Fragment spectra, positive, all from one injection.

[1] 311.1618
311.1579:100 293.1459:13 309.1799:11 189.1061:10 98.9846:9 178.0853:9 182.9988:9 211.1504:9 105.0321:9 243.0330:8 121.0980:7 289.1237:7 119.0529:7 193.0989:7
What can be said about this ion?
Ion formula probably C15H23N2O5+. The call may need more than this one scan. tR 127 s.

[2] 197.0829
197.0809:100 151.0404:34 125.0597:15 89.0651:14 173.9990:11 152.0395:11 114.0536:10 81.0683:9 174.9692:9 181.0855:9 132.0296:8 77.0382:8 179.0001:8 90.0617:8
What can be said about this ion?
Mass differences fit C2H6O to 151.0404. By mass alone: 77.0382 C6H5+. No formula scored well. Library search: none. tR 116 s.

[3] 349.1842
349.1839:100[precursor] 185.0809:12[C9H13O4+] 211.0774:1 174.0699:1 311.1243:1 153.0558:1 303.0739:1 302.1400:1 319.7405:1 342.3936:1 347.1611:1 186.0854:1 253.1011:1 190.0873:1
Identity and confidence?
Likely heptaethylene glycol, OCCOCCOCCOCCOCCOCCOCCO (C14H30O8, [M+Na]+). Another ion of the same compound would help confirm this. tR 122 s.

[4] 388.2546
371.2268:100[C16H35O9+ (NH3 lost)] 89.0591:35[C4H9O2+ (*CCOCCO)] 133.0862:28[C6H13O3+ (*CCOCCOCCO)] 207.1385:28[C13H19O2+] 177.1118:19[C8H17O4+ (*CCOCCOCCOCCO)] 388.2523:18[precursor] 372.2284:13 208.1465:7 221.1374:7 123.0802:6[C8H11O+] 189.1320:5 209.1520:5[C13H21O2+] 150.0554:4[C8H8NO2+] 181.0490:4[C9H9O4+]
What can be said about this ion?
Likely Octaethylene glycol, OCCOCCOCCOCCOCCOCCOCCOCCO (C16H34O9, [M+NH4]+). tR 136 s.
Chance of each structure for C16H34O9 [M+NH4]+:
  Octaethylene glycol, OCCOCCOCCOCCOCCOCCOCCOCCO, p=0.80
  not listed, p=0.20

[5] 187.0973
123.0806:100[C8H11O+ (CH2O2 + H2O lost)] 187.0972:45[precursor] 169.0857:39[C9H13O3+ (H2O lost)] 151.0778:21 105.0698:9[C8H9+ (CH6O4 lost)] 95.0836:9 143.0661:8 147.1214:7 123.1156:6 165.9838:6 79.0579:6 163.1148:6 168.0652:6 179.0715:6
Annotation?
Ion C9H15O4+, likely [M+H]+ of C9H14O4; structure open. A better scan would help confirm this. tR 131 s.

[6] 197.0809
197.0804:100[precursor] 151.0387:79[C8H7O3+ (C2H6O lost)] 179.0718:50 125.0575:22 95.0523:9 107.0848:8[C8H11+ (C2H2O4 lost)] 158.0046:7 151.1005:7 97.0198:5 154.9486:5 184.0805:5 93.0310:5 178.1435:5 164.0448:5
Best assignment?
Tentatively beta-Hydroxypropiovanillone, COc1cc(C(=O)CCO)ccc1O (C10H12O4, [M+H]+). A better scan would help confirm this. tR 119 s.
Chance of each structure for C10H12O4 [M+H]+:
  beta-Hydroxypropiovanillone, COc1cc(C(=O)CCO)ccc1O, p=0.54
  3-hydroxy-1-(3-hydroxy-4-methoxyphenyl)propan-1-one, COc1ccc(C(=O)CCO)cc1O, p=0.03
  not listed, p=0.43

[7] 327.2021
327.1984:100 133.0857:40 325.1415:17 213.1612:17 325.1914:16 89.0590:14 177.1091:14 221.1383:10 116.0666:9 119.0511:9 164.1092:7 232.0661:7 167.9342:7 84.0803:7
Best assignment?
By mass alone: 89.0590 C4H9O2+, 84.0803 C5H10N+. Possible markers: 89.0590 (polyethylene glycol unit), 84.0803 (lysine or pipecolate immonium). No formula scored well. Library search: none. tR 122 s.

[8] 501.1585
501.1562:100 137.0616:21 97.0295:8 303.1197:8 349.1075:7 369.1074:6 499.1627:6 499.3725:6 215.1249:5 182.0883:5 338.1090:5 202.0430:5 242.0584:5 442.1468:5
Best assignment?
Ion formula probably C20H30NaO13+. Another ion of the same compound would help confirm this. tR 115 s.

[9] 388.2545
371.2283:100[C16H35O9+ (NH3 lost)] 89.0588:38[C4H9O2+ (*CCOCCO)] 207.1398:35 133.0865:34[C6H13O3+ (*CCOCCOCCO)] 388.2569:30[precursor] 177.1113:15[C8H17O4+ (*CCOCCOCCOCCO)] 372.2301:15 149.0967:10[C10H13O+] 135.1208:9 208.1349:9 123.0805:9[C8H11O+] 327.2015:8[C14H31O8+ (*OCCOCCOCCOCCOCCOCCOCCO)] 209.1561:8 249.1153:8
What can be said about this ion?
Likely Octaethylene glycol, OCCOCCOCCOCCOCCOCCOCCOCCO (C16H34O9, [M+NH4]+). Class: Organooxygen compounds. tR 135 s.
Chance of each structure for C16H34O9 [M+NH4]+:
  Octaethylene glycol, OCCOCCOCCOCCOCCOCCOCCOCCO, p=0.80
  not listed, p=0.20

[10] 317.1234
149.0599:100[C9H9O2+] 209.0800:17[C11H13O4+] 150.0632:17 281.1013:12[C14H17O6+ (2 H2O lost)] 167.0715:10 105.0349:8 197.0773:8 227.0936:8 182.0590:7 263.0907:6[C14H15O5+ (3 H2O lost)] 194.0536:6 151.0645:4 251.0900:3 198.0846:3
Annotation?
Ion formula probably C14H21O8+. May be an in-source fragment. tR 124 s.

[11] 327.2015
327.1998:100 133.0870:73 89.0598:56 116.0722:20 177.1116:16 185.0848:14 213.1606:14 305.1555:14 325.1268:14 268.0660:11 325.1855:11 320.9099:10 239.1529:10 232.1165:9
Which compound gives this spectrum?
Ion formula probably C14H31O8+. tR 123 s.

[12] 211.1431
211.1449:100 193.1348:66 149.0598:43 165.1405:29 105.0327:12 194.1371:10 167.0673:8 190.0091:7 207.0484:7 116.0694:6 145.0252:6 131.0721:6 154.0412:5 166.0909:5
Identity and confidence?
Composition C11H19N2O2+; not identified further. A better scan would help confirm this. tR 115 s.

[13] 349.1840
349.1829:100[precursor] 185.0815:18[C9H13O4+] 154.0603:2 186.0855:2 153.0557:2 170.0564:1 316.3414:1 334.1295:1 135.0848:1 347.1671:1 331.1935:1 346.0106:1 101.0522:1 215.1877:1
Which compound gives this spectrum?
Likely heptaethylene glycol, OCCOCCOCCOCCOCCOCCOCCO (C14H30O8, [M+Na]+). Class: Organooxygen compounds. Another ion of the same compound would help confirm this. tR 123 s.

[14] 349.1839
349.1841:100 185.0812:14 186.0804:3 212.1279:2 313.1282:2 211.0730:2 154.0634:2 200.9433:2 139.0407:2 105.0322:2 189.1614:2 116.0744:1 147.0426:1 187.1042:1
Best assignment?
Composition C14H30NaO8+; not identified further. Another ion of the same compound would help confirm this. tR 122 s.

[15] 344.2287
327.2019:100[C14H31O8+ (NH3 lost)] 163.0762:95[C10H11O2+] 185.0804:30[C9H13O4+] 133.0869:29 105.0329:24[C7H5O+] 89.0585:22 177.1116:16[C8H17O4+ (*CCOCCOCCOCCO)] 164.0769:14 328.2047:14 153.0575:11 342.1623:10 154.0656:7 147.0656:4[C6H11O4+] 211.1359:4
What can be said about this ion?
Likely heptaethylene glycol, OCCOCCOCCOCCOCCOCCOCCO (C14H30O8, [M+NH4]+). tR 123 s.
Chance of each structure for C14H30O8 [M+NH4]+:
  heptaethylene glycol, OCCOCCOCCOCCOCCOCCOCCO, p=0.89
  not listed, p=0.11

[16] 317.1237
149.0598:100[C9H9O2+] 150.0625:17 197.0815:15[C10H13O4+] 194.0560:9 281.1030:8[C14H17O6+ (2 H2O lost)] 105.0320:7 227.0944:5 209.0862:5 183.0770:3 204.0880:3 228.0915:3 251.0857:3 179.0405:3 181.0493:3
Best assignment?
Ion C14H21O8+, likely [M+H]+ of C14H20O8; structure open. A better scan would help confirm this. tR 125 s.

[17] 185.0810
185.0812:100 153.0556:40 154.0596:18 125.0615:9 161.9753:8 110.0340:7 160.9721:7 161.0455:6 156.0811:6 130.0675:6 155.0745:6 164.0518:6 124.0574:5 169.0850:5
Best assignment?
Mass differences fit CH4O to 153.0556. No formula scored well. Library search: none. tR 115 s.

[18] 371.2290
371.2258:100[precursor] 133.0863:98[C6H13O3+] 89.0587:56[C4H9O2+] 177.1134:25 369.2180:22 221.1395:16[C10H21O5+] 90.0629:15 369.1723:13 355.2352:10 132.1022:10 343.1228:10 128.9856:9 231.0965:9 327.1972:9
Best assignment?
Ion formula probably C16H35O9+. tR 137 s.

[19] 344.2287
327.2027:100[C14H31O8+ (NH3 lost)] 163.0757:65[C10H11O2+] 89.0581:39 133.0848:25[C6H13O3+ (*CCOCCOCCO)] 105.0340:19[C7H5O+] 328.2033:19 177.1098:18 185.0828:14 187.1086:9 164.0795:9 153.0546:7[C8H9O3+] 154.0532:6 195.1215:5[C8H19O5+ (*OCCOCCOCCOCCO)] 193.1371:5
What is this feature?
Likely heptaethylene glycol, OCCOCCOCCOCCOCCOCCOCCO (C14H30O8, [M+NH4]+). tR 122 s.
Chance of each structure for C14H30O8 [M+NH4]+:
  heptaethylene glycol, OCCOCCOCCOCCOCCOCCOCCO, p=0.89
  not listed, p=0.11

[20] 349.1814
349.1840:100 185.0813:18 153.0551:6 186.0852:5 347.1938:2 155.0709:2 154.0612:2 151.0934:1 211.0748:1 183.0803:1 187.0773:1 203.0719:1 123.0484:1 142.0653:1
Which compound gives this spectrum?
By mass alone: 155.0709 C8H11O3+, 153.0551 C8H9O3+, 142.0653 C10H8N+. No formula scored well. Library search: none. tR 125 s.

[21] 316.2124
149.0602:100[C9H9O2+] 316.2143:23[precursor] 150.0642:15 105.0335:7[C7H5O+] 102.0898:6 281.1067:4 209.0850:3 197.0873:3 194.0582:3 167.0696:3 149.0077:3 107.0417:2 195.0632:2 251.0888:2
What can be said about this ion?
Ion formula probably C16H30NO5+. A better scan would help confirm this. tR 119 s.

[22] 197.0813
151.0396:100[C8H7O3+ (C2H6O lost)] 197.0819:47[precursor] 179.0684:15 155.9750:10 179.0961:8 105.0342:8[C7H5O+ (C3H8O3 lost)] 163.0755:8 182.0647:6 125.0505:6 195.0734:6 161.0991:5 152.1074:5
Which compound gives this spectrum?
Ion C10H13O4+, likely [M+H]+ of C10H12O4; structure open. tR 117 s.

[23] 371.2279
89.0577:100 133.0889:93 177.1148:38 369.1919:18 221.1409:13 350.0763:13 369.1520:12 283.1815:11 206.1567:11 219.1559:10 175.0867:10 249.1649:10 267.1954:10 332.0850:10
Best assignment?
No formula scored well. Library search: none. tR 136 s.

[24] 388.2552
371.2285:100[C16H35O9+ (NH3 lost)] 133.0863:35[C6H13O3+ (*CCOCCOCCO)] 89.0593:28[C4H9O2+ (*CCOCCO)] 372.2357:22 388.2520:19[precursor] 177.1124:18[C8H17O4+ (*CCOCCOCCOCCO)] 371.1681:7 221.1386:6 327.2023:6[C14H31O8+ (*OCCOCCOCCOCCOCCOCCOCCO)] 134.0894:4 273.0662:4 133.0442:3 151.1081:3 199.1036:3
What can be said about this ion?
Likely Octaethylene glycol, OCCOCCOCCOCCOCCOCCOCCOCCO (C16H34O9, [M+NH4]+). tR 137 s.
Chance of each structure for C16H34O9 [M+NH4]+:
  Octaethylene glycol, OCCOCCOCCOCCOCCOCCOCCOCCO, p=0.87
  not listed, p=0.13

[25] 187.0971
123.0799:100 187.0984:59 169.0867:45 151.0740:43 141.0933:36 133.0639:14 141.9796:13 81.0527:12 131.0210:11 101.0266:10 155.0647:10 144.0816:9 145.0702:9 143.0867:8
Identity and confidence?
Mass differences fit H2O to 169.0867, CH2O2 + H2O to 123.0799. By mass alone: 169.0867 C9H13O3+, 144.0816 C10H10N+. No formula scored well. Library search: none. tR 122 s.

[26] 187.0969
123.0801:100[C8H11O+ (CH2O2 + H2O lost)] 187.0963:49[precursor] 169.0872:35 151.0759:22[C9H11O2+ (2 H2O lost)] 95.0854:9[C7H11+ (C2H4O4 lost)] 141.0917:8[C8H13O2+ (CH2O2 lost)] 153.0862:7 79.0531:7[C6H7+] 79.0380:5[C2H7O3+] 170.1197:5 149.0244:5 142.0177:5 148.0480:5 168.0107:5
What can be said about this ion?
Ion C9H15O4+, likely [M+H]+ of C9H14O4; structure open. A better scan would help confirm this. tR 132 s.

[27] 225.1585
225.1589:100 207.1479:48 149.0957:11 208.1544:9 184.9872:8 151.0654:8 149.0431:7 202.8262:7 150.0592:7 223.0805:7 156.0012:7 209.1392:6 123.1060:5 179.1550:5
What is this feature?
Composition C12H21N2O2+; not identified further. A better scan would help confirm this. tR 136 s.

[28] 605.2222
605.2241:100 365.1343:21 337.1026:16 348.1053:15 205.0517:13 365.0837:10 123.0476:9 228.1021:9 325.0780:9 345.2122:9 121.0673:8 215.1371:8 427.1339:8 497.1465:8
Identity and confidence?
Ion formula probably C28H38NaO13+. A better scan would help confirm this. tR 137 s.

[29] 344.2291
163.0742:100[C10H11O2+] 327.2016:51[C14H31O8+ (NH3 lost)] 105.0325:29[C7H5O+] 185.0815:22[C9H13O4+] 164.0773:21 133.0865:20[C6H13O3+ (*CCOCCOCCO)] 214.1212:18 89.0616:16 106.0417:10[C7H6O+•] 328.2012:8 154.0597:7 102.0637:7 293.0892:7 134.0891:7
Identity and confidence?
Likely heptaethylene glycol, OCCOCCOCCOCCOCCOCCOCCO (C14H30O8, [M+NH4]+). Class: Organooxygen compounds. A better scan would help confirm this. tR 121 s.
Chance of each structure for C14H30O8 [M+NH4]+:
  heptaethylene glycol, OCCOCCOCCOCCOCCOCCOCCO, p=0.86
  not listed, p=0.14

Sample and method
Species: Homo sapiens
Instrument: maXis
Material: feces
Title: Danone fermentation study
Accession: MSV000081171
